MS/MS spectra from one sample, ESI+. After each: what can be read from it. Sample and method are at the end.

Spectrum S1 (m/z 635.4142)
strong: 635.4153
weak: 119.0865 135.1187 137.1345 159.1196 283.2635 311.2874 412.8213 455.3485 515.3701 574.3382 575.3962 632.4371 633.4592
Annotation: Best ion formula, uncertain: C36H59O9+. It comes off at 6.1 min.

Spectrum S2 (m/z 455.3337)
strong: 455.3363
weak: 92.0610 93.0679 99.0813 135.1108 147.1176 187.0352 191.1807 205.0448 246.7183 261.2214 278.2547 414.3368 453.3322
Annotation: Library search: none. No formula scored well. By mass alone: 147.1176 C11H15+, 99.0813 C6H11O+. It comes off at 6.2 min.

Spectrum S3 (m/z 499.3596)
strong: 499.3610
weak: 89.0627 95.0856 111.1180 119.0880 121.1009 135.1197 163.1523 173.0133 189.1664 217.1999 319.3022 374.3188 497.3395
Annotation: Best ion formula, uncertain: C26H52NaO7+. Another ion of the same compound would help confirm this. It comes off at 6.2 min.

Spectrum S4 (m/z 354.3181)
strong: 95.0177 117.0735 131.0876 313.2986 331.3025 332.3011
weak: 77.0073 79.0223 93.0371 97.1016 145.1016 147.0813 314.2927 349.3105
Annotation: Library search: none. No formula scored well. By mass alone: 145.1016 C11H13+, 97.1016 C7H13+. It comes off at 6.4 min.

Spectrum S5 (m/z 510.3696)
strong: 142.0268 [C2H9NO4P+] 369.3502 [C27H45+ (piece *C1CCC2(C)C(=CCC3C2CCC2(C)C(C(C)CCCC(C)C)CCC32)C1)]
weak: 117.0924 133.0919 147.1161 [C11H15+] 148.1183 161.1334 [C12H17+] 175.1494 189.1642 [C14H21+] 315.3091 370.3597 447.3621 507.3552 508.3560
Annotation: Likely CC(C)CCCC(C)C1CCC2C3CC=C4CC(OP(=O)(O)OCCN)CCC4(C)C3CCC12C (C29H52NO4P, [M+H]+). Class: Steroids and steroid derivatives. It comes off at 6.4 min.
Chance of each structure for C29H52NO4P [M+H]+: CC(C)CCCC(C)C1CCC2C3CC=C4CC(OP(=O)(O)OCCN)CCC4(C)C3CCC12C (0.75); something else (0.25)

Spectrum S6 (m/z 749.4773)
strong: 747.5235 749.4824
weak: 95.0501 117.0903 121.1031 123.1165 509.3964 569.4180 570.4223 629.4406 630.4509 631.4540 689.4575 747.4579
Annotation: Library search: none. No formula scored well. Losses from the precursor: C2H4O2 to 689.4575. By mass alone: 123.1165 C9H15+. It comes off at 6.4 min.

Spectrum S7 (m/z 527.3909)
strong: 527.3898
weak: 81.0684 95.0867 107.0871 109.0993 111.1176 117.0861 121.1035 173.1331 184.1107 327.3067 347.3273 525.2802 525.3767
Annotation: Best ion formula, uncertain: C28H56NaO7+. Another ion of the same compound would help confirm this. It comes off at 6.6 min.

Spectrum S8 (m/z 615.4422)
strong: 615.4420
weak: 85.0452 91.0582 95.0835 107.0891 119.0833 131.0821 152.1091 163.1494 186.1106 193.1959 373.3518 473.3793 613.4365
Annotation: Best ion formula, uncertain: C32H64NaO9+. Another ion of the same compound would help confirm this. It comes off at 6.6 min.

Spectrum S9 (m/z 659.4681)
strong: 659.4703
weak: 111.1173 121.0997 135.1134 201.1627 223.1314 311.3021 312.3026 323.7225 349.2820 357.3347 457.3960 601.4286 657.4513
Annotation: Best ion formula, uncertain: C34H68NaO10+. Another ion of the same compound would help confirm this. It comes off at 6.6 min.

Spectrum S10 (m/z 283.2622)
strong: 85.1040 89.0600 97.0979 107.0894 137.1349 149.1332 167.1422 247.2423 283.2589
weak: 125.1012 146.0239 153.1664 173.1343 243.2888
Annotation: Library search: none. No formula scored well. By mass alone: 89.0600 C4H9O2+. It comes off at 6.8 min.

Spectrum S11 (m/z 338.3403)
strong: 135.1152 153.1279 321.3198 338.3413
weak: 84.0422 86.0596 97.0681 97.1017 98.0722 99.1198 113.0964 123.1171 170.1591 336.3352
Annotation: The ion is C22H44NO+. A better scan would help confirm this. Some main peaks are unassigned, so the spectrum may be mixed. It comes off at 7.0 min.

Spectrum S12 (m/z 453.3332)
strong: 187.0370 [C9H8NaO3+] 453.3362 [precursor]
weak: 109.1009 [C8H13+] 117.0721 122.0985 186.0572 188.0379 205.0440 314.2699 331.3464 410.3645 411.1968 450.3263 451.2232
Annotation: Best ion formula, uncertain: C28H46NaO3+. Another ion of the same compound would help confirm this. It comes off at 7.1 min.

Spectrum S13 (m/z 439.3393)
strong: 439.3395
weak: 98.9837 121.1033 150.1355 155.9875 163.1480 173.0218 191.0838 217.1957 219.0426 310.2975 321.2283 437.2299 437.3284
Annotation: The ion is C24H48NaO5+. Another ion of the same compound would help confirm this. It comes off at 7.1 min.

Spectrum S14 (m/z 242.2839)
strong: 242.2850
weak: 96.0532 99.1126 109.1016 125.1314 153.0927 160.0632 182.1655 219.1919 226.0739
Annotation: Best ion formula, uncertain: C16H36N+. It comes off at 7.2 min.

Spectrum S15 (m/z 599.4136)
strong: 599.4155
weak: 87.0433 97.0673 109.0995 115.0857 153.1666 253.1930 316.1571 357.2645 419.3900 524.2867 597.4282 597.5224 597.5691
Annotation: Best ion formula, uncertain: C33H59O9+. A better scan would help confirm this. It comes off at 7.2 min.

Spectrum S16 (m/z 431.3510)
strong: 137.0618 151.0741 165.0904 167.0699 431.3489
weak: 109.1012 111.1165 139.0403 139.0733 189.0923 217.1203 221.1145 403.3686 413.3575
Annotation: Best ion formula, uncertain: C28H47O3+. A better scan would help confirm this. It comes off at 7.3 min.

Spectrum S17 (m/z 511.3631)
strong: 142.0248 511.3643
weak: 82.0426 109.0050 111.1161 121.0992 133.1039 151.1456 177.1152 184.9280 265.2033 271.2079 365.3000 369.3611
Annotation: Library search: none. No formula scored well. By mass alone: 111.1161 C8H15+. It comes off at 7.3 min.

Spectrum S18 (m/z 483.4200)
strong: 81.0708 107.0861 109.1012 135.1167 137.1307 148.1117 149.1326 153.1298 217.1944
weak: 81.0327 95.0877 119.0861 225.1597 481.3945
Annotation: Best ion formula, uncertain: C33H55O2+. It comes off at 7.3 min.

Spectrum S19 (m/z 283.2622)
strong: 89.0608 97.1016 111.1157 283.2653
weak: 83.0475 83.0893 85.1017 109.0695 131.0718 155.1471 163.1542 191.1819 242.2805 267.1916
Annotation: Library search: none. No formula scored well. By mass alone: 111.1157 C8H15+, 97.1016 C7H13+, 85.1017 C6H13+. It comes off at 7.4 min.

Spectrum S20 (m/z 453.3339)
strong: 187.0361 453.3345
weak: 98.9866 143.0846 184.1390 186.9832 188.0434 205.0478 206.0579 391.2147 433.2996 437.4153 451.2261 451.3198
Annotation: Best ion formula, uncertain: C30H45O3+. A better scan would help confirm this. Some main peaks are unassigned, so the spectrum may be mixed. It comes off at 7.8 min.

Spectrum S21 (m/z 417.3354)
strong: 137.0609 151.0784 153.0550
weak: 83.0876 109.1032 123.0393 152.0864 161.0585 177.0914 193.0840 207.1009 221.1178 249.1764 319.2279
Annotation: Best ion formula, uncertain: C27H45O3+. It comes off at 8.0 min.

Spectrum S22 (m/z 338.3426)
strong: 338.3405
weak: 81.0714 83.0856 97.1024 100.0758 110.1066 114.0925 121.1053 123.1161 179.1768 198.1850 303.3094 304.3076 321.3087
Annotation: Best ion formula, uncertain: C22H44NO+. It comes off at 8.1 min.

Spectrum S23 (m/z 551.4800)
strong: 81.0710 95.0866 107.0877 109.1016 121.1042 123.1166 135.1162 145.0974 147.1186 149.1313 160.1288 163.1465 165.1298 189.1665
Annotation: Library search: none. No formula scored well. By mass alone: 135.1162 C10H15+, 123.1166 C9H15+, 109.1016 C8H13+. It comes off at 8.2 min.

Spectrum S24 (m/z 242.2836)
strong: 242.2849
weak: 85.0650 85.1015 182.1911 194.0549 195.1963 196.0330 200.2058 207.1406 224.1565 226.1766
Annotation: Best ion formula, uncertain: C16H36N+. It comes off at 8.2 min.

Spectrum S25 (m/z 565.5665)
strong: 282.2778 [C18H36NO+] 310.3107 [C20H40NO+] 311.3134 327.3387 [C20H43N2O+] 565.5660 [precursor]
weak: 109.1050 113.1373 177.1626 [C13H21+] 227.1788 [C17H23+] 281.2945 [C18H37N2+] 283.2794 299.3056 [C18H39N2O+] 309.3260 [C20H41N2+] 483.0816
Annotation: Likely N-[2-(hexadecanoylamino)ethyl]octadecanamide, CCCCCCCCCCCCCCCCCC(=O)NCCNC(=O)CCCCCCCCCCCCCCC or a close isomer (C36H72N2O2, [M+H]+). It comes off at 8.3 min.
Chance of each structure for C36H72N2O2 [M+H]+: N-[2-(hexadecanoylamino)ethyl]octadecanamide, CCCCCCCCCCCCCCCCCC(=O)NCCNC(=O)CCCCCCCCCCCCCCC (0.75); something else (0.25)

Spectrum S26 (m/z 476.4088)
strong: 98.9842 167.0700 [C9H11O3+] 431.3523 [C28H47O3+ loss of C2H7N] 432.3524
weak: 116.9948 133.0928 151.0758 [C9H11O2+] 165.0541 [C9H9O3+] 165.0927 171.0128 203.1042 219.1375 [C14H19O2+] 220.1411 407.3260
Annotation: Best ion formula, uncertain: C30H54NO3+. A better scan would help confirm this. It comes off at 8.3 min.

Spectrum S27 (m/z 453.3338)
strong: 187.0365 [C9H8NaO3+] 453.3332 [precursor]
weak: 188.0375 205.0448 206.0543
Annotation: Best ion formula, uncertain: C28H46NaO3+. It comes off at 8.3 min.
Chance of each structure for C28H46O3 [M+Na]+: Cc1c(O)cc2c(c1C=O)OC(C)(CCCC(C)CCCC(C)CCCC(C)C)CC2 (0.11); Cc1cc(O)c(C=O)c2c1OC(C)(CCCC(C)CCCC(C)CCCC(C)C)CC2 (0.10); CC(=O)c1c(O)ccc2c1OC(C)(CCCC(C)CCCC(C)CCCC(C)C)CC2 (0.06); CC(=O)c1cc2c(cc1O)OC(C)(CCCC(C)CCCC(C)CCCC(C)C)CC2 (0.04); something else (0.69)

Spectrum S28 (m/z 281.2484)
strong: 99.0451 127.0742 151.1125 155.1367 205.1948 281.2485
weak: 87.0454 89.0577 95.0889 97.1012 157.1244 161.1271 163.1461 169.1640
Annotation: Best ion formula, uncertain: C18H33O2+. It comes off at 8.3 min.

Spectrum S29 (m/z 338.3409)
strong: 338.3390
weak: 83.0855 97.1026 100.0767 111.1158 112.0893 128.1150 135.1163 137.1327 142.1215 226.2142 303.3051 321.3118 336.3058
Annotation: The ion is C22H44NO+. A better scan would help confirm this. It comes off at 8.6 min.

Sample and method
MS platform: maXis
Run type: blank
Method: RP C18 LC-MS/MS positive, maXis qTOF
Title: AMG 500 antibiotics 09222016
Accession: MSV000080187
